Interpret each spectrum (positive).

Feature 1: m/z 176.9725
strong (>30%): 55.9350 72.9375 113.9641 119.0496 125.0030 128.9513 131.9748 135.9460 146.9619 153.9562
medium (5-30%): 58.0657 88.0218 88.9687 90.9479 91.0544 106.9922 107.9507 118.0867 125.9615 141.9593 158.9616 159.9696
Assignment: Reads as inorganic or metal-containing ion. It comes off at 0.2 min.

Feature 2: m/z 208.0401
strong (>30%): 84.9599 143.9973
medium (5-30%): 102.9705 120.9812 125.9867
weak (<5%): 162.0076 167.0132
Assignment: Probably not a sample metabolite as such: calcium adduct ion, CaC7H10N3O2+. It comes off at 0.3 min.

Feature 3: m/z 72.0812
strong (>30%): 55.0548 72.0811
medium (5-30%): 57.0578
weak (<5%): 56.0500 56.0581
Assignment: Tentative composition C4H10N+. It comes off at 0.1 min.
Fragment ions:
55.0548 = C4H7+ loss of NH3
72.0811 = C4H10N+ precursor

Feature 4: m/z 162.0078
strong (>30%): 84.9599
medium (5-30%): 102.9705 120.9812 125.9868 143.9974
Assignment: Reads as inorganic or metal-containing ion. It comes off at 0.3 min.

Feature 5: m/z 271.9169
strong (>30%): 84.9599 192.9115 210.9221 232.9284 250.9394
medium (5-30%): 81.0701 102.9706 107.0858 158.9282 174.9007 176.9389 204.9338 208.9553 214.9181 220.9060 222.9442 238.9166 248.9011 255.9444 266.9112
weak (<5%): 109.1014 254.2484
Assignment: Reads as inorganic or metal-containing ion. It comes off at 0.1 min.

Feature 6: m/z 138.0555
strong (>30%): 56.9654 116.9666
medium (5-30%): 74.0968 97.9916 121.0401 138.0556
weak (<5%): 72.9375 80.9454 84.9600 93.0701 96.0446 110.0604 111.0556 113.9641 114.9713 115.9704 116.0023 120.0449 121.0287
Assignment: Tentative composition C7H8NO2+. A better scan would help confirm this. Some main peaks are unassigned, so the spectrum may be mixed. It comes off at 0.2 min.

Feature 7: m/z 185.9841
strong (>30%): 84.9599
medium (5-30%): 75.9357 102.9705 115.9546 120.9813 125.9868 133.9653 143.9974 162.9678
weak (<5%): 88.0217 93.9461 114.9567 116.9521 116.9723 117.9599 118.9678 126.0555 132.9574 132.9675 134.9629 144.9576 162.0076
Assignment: Reads as inorganic or metal-containing ion. It comes off at 0.2 min.

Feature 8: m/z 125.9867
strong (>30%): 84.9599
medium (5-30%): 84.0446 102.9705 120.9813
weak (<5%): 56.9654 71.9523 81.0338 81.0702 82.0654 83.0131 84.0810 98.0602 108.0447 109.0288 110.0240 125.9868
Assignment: Probably not a sample metabolite as such: calcium adduct ion, CaC3H4NO2+. It comes off at 0.1 min.

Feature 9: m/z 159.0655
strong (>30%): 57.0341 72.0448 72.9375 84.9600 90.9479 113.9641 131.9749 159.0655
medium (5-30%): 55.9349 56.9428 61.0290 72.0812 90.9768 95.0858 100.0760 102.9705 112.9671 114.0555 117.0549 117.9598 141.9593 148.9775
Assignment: Tentative composition C7H11O4+. A better scan would help confirm this. Some main peaks are unassigned, so the spectrum may be mixed. It comes off at 0.3 min.

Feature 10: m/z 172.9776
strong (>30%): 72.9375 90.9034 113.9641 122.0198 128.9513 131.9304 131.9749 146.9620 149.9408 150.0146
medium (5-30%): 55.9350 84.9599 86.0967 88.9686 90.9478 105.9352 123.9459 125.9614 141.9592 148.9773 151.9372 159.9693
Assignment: Reads as inorganic or metal-containing ion. It comes off at 0.3 min.

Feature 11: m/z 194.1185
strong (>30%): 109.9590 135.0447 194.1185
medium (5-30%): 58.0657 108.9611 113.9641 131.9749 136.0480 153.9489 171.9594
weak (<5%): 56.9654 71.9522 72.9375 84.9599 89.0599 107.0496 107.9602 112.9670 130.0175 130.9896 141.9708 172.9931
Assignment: Ion formula C11H16NO2+; adduct and structure open. It comes off at 0.3 min.

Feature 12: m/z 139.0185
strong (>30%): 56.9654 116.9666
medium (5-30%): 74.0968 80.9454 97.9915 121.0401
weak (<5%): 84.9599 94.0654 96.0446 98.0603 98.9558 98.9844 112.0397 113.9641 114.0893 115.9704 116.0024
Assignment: Probably not a sample metabolite as such: calcium adduct ion, CaC4H7N2O+. It comes off at 0.2 min.

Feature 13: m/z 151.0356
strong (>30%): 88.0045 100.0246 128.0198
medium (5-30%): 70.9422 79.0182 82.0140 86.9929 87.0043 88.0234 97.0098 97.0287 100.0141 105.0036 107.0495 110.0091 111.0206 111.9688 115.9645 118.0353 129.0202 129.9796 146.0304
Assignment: Probably not a sample metabolite as such: magnesium adduct ion, MgC5H7N2O2+. A better scan would help confirm this. It comes off at 0.2 min.

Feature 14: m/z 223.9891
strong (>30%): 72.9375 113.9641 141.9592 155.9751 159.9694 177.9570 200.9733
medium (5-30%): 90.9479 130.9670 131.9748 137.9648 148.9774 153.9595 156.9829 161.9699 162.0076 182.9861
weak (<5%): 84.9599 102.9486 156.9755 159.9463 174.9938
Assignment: Reads as inorganic or metal-containing ion. It comes off at 0.1 min.

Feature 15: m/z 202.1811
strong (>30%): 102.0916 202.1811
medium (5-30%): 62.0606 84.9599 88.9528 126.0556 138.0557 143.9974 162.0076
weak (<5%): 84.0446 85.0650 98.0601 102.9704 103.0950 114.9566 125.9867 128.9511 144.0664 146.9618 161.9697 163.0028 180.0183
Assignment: [M+H]+ of C11H23NO2; best candidate, uncertain: 4-Hydroxy-1-(2-hydroxyethyl)-2,2,6,6-tetramethylpiperidine, CC1(C)CC(O)CC(C)(C)N1CCO. It comes off at 0.3 min.

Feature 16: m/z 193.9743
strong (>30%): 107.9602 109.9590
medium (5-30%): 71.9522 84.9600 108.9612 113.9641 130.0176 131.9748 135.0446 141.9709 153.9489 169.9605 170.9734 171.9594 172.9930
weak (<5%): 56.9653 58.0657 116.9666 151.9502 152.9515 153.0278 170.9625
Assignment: Reads as inorganic or metal-containing ion. A better scan would help confirm this. It comes off at 0.3 min.

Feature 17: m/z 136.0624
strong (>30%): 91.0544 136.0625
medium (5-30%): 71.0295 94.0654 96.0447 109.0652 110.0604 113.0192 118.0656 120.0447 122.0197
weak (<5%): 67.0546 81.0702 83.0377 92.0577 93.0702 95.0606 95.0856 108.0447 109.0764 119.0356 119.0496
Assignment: Tentative composition C5H6N5+. It comes off at 0.3 min.

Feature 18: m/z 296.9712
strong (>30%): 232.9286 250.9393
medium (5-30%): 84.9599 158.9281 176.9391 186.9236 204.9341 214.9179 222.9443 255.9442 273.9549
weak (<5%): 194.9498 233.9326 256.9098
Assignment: Reads as inorganic or metal-containing ion. It comes off at 0.2 min.

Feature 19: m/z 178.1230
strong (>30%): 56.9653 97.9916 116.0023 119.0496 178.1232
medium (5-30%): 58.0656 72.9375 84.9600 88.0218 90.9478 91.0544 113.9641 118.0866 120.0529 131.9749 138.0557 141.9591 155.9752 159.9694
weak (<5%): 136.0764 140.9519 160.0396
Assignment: Tentative composition C11H16NO+. A better scan would help confirm this. Some main peaks are unassigned, so the spectrum may be mixed. It comes off at 0.2 min.

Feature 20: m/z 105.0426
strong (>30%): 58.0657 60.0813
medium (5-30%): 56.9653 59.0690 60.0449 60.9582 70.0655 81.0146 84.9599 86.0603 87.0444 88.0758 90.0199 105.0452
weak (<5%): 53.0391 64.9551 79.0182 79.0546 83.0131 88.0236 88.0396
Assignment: Ion formula C4H6N2Na+; adduct and structure open. This ion alone may not settle the call. It comes off at 0.2 min.

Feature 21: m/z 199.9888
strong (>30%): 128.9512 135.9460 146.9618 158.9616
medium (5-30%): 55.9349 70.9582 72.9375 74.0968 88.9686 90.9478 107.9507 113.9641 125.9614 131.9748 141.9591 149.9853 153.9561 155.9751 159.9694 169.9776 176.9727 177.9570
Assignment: Reads as inorganic or metal-containing ion. It comes off at 0.1 min.

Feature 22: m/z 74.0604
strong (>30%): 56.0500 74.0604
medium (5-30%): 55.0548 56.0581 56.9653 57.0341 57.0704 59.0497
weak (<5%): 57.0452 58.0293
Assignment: Tentative composition C3H8NO+. A better scan would help confirm this. It comes off at 0.3 min.
Fragment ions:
56.0500 = C3H6N+ loss of H2O
57.0341 = C3H5O+ loss of NH3
58.0293 = C2H4NO+ loss of CH4
74.0604 = C3H8NO+ precursor
Ranked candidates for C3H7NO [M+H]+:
N-Methylacetamide, CNC(C)=O, p=10%
Propanamide, CCC(N)=O, p=8%
3-methylaziridin-2-ol, CC1NC1O, p=7%
Acetone oxime, CC(C)=NO, p=5%
3-aminoprop-2-en-1-ol, NC=CCO, p=3%
other, p=67%

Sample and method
MS platform: Q-Exactive
Study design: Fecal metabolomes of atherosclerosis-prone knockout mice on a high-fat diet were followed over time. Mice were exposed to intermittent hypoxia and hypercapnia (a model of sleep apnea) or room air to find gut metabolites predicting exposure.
Sample metadata: run type: blank
Study: assorted dataset
MassIVE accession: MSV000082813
